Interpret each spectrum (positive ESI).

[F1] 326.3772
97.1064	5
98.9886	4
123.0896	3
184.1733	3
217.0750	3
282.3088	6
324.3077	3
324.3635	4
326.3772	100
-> Ion formula probably C22H48N+. tR 520 s.

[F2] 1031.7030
589.3334	14
629.3655	30
630.3704	13
643.3806	16
741.4546	22
755.4745	21
783.4926	19	C44H73NaO8P+
813.4786	22
871.5932	20	C51H84O9P+
901.5635	15
903.5823	13
943.6139	61
944.6177	35
1031.7059	100	C61H101NaO9P+ (precursor)
-> Ion formula probably C61H101NaO9P+. Another ion of the same compound would help confirm this. Confidence 0.70. tR 529 s.

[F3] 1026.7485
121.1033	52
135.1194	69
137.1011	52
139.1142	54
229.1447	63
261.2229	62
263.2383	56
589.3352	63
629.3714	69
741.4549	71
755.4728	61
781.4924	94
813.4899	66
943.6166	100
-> Ion formula probably C61H105NO9P+. A better scan would help confirm this. tR 530 s.

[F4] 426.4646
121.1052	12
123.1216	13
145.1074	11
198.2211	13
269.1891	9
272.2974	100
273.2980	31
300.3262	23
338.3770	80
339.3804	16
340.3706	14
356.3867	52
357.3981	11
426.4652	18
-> Ion formula probably C28H60NO+. A better scan would help confirm this. tR 531 s.

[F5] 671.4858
209.1188	14	C12H17O3+
223.1313	14	C11H20NaO3+
247.1303	15	C13H20NaO3+
335.2169	38
337.2746	21
361.1948	15
391.2416	17
418.2665	18
431.2770	25	C24H40NaO5+
542.3905	29
583.3980	100	C34H56NaO6+ (C5H12O lost)
584.3994	34
653.4756	13	C39H66NaO6+ (H2O lost)
671.4826	25	C39H68NaO7+ (precursor)
-> Ion formula probably C39H68NaO7+. tR 532 s.

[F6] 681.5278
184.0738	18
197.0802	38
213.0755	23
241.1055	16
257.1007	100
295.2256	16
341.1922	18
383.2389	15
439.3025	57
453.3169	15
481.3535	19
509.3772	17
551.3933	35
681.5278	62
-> No confident formula. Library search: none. tR 540 s.

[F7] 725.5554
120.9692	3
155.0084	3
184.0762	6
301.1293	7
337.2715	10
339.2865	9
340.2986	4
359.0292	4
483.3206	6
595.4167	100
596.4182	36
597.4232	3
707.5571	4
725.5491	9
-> Ion formula probably C42H77O9+. Another ion of the same compound would help confirm this. tR 541 s.

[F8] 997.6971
445.2549	31
557.3472	34
629.3731	48	C38H55NaO4P+
669.3976	64	C39H58O7P+
685.4673	34	C41H66O6P+
699.4476	31
757.4855	43
781.4920	100	C48H71NaO5P+
782.4938	42
851.5688	48
869.5790	44
909.6119	65	C56H87NaO6P+ (C5H12O lost)
910.6118	35
997.7003	53	C61H99NaO7P+ (precursor)
-> Ion formula probably C61H99NaO7P+. Another ion of the same compound would help confirm this. Confidence 0.71. tR 550 s.

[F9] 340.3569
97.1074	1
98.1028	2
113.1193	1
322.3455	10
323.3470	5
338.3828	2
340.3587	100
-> Ion formula probably C22H46NO+. A better scan would help confirm this. tR 562 s.

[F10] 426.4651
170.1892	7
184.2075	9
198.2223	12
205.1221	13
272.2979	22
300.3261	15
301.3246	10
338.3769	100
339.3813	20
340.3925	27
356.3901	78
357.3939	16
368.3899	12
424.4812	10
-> Ion formula probably C28H60NO+. A better scan would help confirm this. tR 564 s.

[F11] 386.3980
96.0867	4
254.2813	5
282.3156	95	C19H40N+
283.2849	6
283.3233	9
284.3291	100
285.3336	14
296.3348	5
298.3080	9
300.3272	78	C19H42NO+ (C5H10O lost)
301.3319	20
326.3354	6
338.3745	24
368.3968	15
-> Ion formula probably C24H52NO2+. Another ion of the same compound would help confirm this. Confidence 0.66. tR 566 s.

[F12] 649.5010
123.0881	5
241.1482	6
253.1072	6
263.1324	15
264.1260	9
313.2776	8
328.3535	8
341.3945	6
407.2606	5
519.3651	100	C29H52NaO6+
520.3655	27
646.7304	5
647.4711	8
649.4939	14
-> Ion formula probably C37H70NaO7+. A better scan would help confirm this. Confidence 0.76. tR 567 s.

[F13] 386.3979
241.2671	3
280.3029	3
282.3157	77	C19H40N+
283.3181	10
284.3312	100	C19H42N+
285.3330	16
300.3290	64	C19H42NO+ (C5H10O lost)
301.3345	19
326.3464	3
338.3757	6
341.3946	3
368.3938	13
384.4120	11
-> Ion formula probably C24H52NO2+. Another ion of the same compound would help confirm this. Confidence 0.61. tR 568 s.

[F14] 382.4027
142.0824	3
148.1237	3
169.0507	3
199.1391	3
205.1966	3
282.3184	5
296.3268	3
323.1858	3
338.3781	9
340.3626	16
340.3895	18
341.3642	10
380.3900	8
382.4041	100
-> Ion formula probably C25H52NO+. A better scan would help confirm this. tR 569 s.

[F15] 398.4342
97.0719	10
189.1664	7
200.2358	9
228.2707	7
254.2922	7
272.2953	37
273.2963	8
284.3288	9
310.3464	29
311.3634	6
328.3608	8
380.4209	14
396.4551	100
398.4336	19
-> Ion formula probably C26H56NO+. tR 571 s.

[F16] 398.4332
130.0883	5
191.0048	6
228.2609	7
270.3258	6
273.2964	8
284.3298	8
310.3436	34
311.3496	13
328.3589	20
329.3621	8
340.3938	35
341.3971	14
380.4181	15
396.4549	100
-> Ion formula probably C26H56NO+. A better scan would help confirm this. Some main peaks are unassigned, so the spectrum may be mixed. tR 574 s.

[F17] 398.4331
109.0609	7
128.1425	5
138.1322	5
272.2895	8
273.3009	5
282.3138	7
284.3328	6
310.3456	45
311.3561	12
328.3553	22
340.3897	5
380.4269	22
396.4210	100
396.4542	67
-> Ion formula probably C26H56NO+. A better scan would help confirm this. tR 577 s.

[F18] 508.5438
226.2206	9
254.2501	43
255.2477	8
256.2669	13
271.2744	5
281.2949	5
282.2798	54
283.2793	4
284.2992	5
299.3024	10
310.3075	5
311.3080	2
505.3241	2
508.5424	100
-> Formula candidates: C34H70NO+ (30% of fragment height). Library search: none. tR 578 s.

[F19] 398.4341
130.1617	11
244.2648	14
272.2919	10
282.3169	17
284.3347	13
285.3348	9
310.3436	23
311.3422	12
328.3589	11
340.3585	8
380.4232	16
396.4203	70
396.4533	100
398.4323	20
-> Ion formula probably C26H56NO+. A better scan would help confirm this. tR 586 s.

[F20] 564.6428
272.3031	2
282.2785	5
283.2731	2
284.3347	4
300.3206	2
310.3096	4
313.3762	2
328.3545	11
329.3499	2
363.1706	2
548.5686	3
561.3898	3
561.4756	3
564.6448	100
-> Ion formula probably C39H82N+. tR 586 s.

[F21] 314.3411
100.0803	5
115.1403	5
135.0008	4
153.1255	4
156.1783	4
226.2555	11	C15H32N+ (C5H12O lost)
254.2862	17	C17H36N+ (C3H8O lost)
282.3156	100	C19H40N+ (CH4O lost)
283.3156	13
294.1090	4
312.3245	5
312.3604	10
314.3397	16	C20H44NO+ (precursor)
-> Ion formula probably C20H44NO+. A better scan would help confirm this. Confidence 0.78. tR 587 s.

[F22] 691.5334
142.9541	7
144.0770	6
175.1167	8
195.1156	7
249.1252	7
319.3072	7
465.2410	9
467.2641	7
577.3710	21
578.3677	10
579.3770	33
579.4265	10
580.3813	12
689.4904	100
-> Low-mass fragments fit 144.0770 C5H10N3O2+. No confident formula. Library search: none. tR 594 s.

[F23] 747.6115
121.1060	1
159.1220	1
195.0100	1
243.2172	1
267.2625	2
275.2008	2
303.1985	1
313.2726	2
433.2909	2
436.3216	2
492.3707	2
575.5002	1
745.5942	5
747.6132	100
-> Ion formula probably C44H84NaO7+. Another ion of the same compound would help confirm this. tR 603 s.

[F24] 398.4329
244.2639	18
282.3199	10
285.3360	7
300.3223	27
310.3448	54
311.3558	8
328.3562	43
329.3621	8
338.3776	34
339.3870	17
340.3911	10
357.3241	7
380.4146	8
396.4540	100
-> Ion formula probably C26H56NO+. A better scan would help confirm this. tR 604 s.

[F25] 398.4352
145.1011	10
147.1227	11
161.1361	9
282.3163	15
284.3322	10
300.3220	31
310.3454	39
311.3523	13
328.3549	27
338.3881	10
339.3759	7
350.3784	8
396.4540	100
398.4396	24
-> Ion formula probably C26H56NO+. tR 605 s.

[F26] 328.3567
107.0911	7
169.0488	8
184.2132	6
192.9708	6
229.8934	6
233.1379	7
259.2906	5
268.3080	5
272.2952	6	C17H38NO+ (C4H8 lost)
282.3160	100	C19H40N+ (C2H6O lost)
283.3176	37
326.3757	28
-> Ion C21H46NO+, likely [M+H]+ of C21H45NO; structure open. A better scan would help confirm this. Confidence 0.84. tR 607 s.

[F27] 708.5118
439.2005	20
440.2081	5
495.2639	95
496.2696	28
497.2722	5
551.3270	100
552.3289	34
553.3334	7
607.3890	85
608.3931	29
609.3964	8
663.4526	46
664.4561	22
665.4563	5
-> Formula candidates: C37H75NO9P+ (84% of fragment height). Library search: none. tR 610 s.

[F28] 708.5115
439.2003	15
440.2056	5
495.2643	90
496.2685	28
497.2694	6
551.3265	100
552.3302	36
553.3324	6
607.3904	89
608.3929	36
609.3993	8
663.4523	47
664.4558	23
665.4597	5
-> Formula candidates: C37H75NO9P+ (89% of fragment height). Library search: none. tR 612 s.

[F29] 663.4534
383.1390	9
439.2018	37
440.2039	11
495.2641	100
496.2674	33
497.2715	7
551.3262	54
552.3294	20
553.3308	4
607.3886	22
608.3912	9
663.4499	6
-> Ion formula probably C42H64O4P+. Another ion of the same compound would help confirm this. tR 612 s.

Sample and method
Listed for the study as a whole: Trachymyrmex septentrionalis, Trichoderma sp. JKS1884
Mass spectrometer: maXis
Run details: time: day 4; treatment: PBS control; extract: dichloromethane:methanol 2:1; material: fungus garden
Dataset: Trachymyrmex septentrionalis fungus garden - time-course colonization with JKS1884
